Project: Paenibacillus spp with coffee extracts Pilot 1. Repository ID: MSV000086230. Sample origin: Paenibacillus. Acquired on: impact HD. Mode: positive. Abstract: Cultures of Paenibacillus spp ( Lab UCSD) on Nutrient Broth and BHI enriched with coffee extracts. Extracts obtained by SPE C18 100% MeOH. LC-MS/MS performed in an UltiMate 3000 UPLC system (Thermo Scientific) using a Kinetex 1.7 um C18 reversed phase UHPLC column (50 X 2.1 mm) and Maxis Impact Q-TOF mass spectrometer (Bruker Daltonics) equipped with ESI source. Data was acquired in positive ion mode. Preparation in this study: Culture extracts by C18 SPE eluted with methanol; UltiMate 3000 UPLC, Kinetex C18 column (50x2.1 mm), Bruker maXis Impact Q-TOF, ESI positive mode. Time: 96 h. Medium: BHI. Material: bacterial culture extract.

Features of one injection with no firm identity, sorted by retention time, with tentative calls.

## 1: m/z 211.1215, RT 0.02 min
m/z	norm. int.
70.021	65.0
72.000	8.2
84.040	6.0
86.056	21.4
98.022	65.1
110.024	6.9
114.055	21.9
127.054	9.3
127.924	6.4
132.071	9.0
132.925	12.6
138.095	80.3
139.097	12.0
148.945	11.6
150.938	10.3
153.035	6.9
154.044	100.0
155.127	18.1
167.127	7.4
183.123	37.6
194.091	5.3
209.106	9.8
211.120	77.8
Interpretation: Low-mass fragments fit 127.054 C10H7+, 110.024 C5H4NO2+.

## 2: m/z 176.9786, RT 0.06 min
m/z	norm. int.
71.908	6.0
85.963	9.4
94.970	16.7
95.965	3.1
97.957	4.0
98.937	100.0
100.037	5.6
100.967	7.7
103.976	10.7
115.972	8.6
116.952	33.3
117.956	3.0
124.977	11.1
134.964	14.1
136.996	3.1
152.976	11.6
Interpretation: Reads as inorganic or metal-containing ion. Confidence 0.80.

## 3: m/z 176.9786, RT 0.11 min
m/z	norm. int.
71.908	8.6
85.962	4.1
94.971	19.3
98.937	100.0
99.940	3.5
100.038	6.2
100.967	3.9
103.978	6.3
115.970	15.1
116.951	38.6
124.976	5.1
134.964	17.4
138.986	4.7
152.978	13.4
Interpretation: Reads as inorganic or metal-containing ion. Confidence 0.80.

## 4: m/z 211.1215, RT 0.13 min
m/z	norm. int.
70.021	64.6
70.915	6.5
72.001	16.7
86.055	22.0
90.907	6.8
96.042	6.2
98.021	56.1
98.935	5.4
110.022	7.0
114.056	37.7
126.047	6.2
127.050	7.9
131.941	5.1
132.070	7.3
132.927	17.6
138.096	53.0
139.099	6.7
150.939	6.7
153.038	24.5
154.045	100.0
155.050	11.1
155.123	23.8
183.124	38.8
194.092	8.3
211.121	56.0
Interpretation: Low-mass fragments fit 114.056 C5H8NO2+.

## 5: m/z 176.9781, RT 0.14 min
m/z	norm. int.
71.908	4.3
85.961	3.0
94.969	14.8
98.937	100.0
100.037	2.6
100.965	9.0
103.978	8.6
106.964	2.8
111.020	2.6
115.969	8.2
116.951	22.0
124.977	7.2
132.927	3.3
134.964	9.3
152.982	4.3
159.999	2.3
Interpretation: Reads as inorganic or metal-containing ion. Confidence 0.80.

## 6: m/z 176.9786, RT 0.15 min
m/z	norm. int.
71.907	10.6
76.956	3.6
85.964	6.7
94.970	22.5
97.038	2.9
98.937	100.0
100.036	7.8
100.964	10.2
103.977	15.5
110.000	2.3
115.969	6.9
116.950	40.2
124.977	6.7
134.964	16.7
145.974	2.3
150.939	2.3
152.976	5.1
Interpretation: Reads as inorganic or metal-containing ion. Confidence 0.80.

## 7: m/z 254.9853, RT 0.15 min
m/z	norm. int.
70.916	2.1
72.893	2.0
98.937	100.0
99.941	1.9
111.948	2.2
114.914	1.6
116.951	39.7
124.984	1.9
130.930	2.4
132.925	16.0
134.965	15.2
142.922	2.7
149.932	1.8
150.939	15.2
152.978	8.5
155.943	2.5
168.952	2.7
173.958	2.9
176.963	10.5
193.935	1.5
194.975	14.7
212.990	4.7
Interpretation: Reads as inorganic or metal-containing ion. Confidence 0.80.

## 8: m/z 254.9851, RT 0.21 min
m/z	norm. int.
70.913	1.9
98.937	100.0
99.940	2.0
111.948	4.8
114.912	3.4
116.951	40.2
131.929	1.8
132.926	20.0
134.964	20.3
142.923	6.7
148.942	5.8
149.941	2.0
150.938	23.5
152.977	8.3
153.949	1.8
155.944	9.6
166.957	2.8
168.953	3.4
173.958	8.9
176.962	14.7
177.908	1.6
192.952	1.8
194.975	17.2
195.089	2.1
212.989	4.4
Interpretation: Reads as inorganic or metal-containing ion. Confidence 0.80.

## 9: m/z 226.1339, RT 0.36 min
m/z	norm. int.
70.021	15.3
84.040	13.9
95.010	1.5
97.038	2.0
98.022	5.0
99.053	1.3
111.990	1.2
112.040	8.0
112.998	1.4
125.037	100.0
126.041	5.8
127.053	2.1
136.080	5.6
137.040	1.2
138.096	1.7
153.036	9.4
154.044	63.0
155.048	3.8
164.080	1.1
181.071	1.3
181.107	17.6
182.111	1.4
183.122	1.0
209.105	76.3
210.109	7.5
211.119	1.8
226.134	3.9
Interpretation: Best ion formula, uncertain: C14H16N3+. This scan alone may not settle the call.

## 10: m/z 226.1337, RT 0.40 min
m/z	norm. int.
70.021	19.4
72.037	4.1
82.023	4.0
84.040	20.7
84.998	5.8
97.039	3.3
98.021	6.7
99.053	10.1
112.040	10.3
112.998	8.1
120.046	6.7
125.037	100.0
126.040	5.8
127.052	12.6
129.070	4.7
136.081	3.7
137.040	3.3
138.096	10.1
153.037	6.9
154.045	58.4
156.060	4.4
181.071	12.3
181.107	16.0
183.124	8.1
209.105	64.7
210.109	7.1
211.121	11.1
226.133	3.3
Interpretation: Best ion formula, uncertain: C14H16N3+. This scan alone may not settle the call. Some main peaks are unassigned, so the spectrum may be mixed.

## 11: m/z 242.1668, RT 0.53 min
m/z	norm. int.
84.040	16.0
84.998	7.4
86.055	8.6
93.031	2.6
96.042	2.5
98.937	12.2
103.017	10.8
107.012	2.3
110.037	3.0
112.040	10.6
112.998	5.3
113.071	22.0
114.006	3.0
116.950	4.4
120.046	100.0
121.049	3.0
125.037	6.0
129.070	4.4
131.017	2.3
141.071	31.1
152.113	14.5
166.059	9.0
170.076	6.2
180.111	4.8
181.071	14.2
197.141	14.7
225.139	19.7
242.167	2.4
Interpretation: Neutral losses: NH3 to 225.139.

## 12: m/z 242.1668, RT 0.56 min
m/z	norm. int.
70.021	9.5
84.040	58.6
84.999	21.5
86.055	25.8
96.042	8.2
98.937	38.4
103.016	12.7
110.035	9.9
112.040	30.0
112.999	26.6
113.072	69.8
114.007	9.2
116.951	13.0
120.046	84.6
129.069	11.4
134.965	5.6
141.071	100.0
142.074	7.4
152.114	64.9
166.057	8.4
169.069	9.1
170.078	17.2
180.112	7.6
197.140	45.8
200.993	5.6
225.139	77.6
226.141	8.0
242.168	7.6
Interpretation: Neutral losses: NH3 to 225.139.

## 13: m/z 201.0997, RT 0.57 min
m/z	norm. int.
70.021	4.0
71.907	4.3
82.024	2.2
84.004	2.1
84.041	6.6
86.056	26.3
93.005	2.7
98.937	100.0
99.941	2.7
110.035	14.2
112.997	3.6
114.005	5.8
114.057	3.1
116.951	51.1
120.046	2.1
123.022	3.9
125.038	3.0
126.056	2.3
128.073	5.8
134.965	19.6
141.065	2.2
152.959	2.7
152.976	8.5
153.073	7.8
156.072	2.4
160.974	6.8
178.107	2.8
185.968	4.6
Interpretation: Neutral losses: C3H9NO2 to 110.035. Low-mass fragments fit 110.035 C4H4N3O+.

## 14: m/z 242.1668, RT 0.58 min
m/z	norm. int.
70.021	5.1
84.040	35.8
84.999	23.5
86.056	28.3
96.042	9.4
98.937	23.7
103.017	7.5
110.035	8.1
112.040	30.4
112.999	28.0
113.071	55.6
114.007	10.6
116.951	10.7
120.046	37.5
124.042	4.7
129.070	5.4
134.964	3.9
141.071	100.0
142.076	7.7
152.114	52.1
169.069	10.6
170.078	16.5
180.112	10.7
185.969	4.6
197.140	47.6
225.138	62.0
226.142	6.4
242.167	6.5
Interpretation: Low-mass fragments fit 129.070 C10H9+.

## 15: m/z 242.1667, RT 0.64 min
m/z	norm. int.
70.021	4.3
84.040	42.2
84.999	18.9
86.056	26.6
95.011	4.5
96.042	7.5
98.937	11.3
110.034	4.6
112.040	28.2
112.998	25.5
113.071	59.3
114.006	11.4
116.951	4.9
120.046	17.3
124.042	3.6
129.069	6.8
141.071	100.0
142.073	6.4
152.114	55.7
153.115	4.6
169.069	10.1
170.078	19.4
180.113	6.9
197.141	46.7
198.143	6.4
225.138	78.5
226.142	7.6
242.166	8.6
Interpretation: Low-mass fragments fit 141.071 C11H9+.

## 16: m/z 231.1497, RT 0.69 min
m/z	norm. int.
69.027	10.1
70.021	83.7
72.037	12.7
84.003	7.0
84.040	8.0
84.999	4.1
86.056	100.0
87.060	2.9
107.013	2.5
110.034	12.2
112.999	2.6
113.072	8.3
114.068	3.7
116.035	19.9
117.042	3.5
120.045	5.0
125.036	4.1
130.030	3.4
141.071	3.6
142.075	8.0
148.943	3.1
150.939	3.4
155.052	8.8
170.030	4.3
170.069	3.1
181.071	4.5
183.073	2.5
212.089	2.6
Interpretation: Low-mass fragments fit 113.072 C5H9N2O+.

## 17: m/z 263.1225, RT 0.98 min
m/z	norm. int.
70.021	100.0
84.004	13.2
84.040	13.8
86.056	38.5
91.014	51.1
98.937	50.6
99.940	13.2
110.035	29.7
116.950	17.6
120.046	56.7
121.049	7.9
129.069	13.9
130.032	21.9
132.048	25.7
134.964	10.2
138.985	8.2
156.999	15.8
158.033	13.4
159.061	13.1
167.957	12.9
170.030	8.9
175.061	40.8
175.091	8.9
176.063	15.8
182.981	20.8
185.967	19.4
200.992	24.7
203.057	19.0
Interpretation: Low-mass fragments fit 129.069 C10H9+.

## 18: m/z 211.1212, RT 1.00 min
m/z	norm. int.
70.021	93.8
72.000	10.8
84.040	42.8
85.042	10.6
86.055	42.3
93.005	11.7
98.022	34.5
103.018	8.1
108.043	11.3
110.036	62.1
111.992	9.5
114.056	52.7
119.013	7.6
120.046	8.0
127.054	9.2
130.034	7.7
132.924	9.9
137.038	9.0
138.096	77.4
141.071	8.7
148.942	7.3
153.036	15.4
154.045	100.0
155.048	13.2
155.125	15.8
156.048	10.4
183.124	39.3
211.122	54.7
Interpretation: Low-mass fragments fit 127.054 C10H7+, 114.056 C5H8NO2+.

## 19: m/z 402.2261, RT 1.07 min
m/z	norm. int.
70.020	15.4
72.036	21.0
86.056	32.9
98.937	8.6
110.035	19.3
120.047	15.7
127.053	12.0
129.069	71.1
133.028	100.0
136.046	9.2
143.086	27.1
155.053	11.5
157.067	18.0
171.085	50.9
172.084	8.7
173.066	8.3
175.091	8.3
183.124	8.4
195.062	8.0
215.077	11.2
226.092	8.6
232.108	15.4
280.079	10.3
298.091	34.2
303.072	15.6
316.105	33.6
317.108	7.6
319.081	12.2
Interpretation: Low-mass fragments fit 143.086 C11H11+, 110.035 C4H4N3O+.
